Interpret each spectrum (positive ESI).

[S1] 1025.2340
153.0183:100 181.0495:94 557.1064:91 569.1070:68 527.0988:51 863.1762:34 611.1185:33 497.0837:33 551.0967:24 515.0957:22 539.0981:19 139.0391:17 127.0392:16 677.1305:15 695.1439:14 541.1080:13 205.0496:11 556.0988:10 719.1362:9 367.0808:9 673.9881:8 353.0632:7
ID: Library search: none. No formula scored well. By mass alone: 139.0391 C7H7O3+, 127.0392 C6H7O3+. RT 4.8 min.

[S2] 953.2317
953.2312:100[C43H46NaO23+ (precursor)] 791.1788:57[C37H36NaO18+] 629.1228:32[C22H29O21+] 477.1155:11[C24H22NaO9+] 747.6076:10 312.6696:6 800.5634:5 376.8279:5
ID: Tentative composition C43H46NaO23+. Another ion of the same compound would help confirm this. RT 4.8 min.

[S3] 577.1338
181.0493:100[C9H9O4+] 245.0443:31[C13H9O5+] 397.0903:12[C21H17O8+] 123.0444:11[C7H7O2+] 271.0597:10[C15H11O5+] 336.2497:8 299.0549:7[C16H11O6+] 336.2902:7 577.1362:5[C30H25O12+ (precursor)] 165.0554:5[C9H9O3+] 423.1106:4 153.0181:4[C7H5O4+]
ID: Likely formula C30H24O12 ([M+H]+, ion C30H25O12+). RT 5.0 min.

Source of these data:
Sample origin: Malus domestica
MS platform: Orbitrap Fusion
Study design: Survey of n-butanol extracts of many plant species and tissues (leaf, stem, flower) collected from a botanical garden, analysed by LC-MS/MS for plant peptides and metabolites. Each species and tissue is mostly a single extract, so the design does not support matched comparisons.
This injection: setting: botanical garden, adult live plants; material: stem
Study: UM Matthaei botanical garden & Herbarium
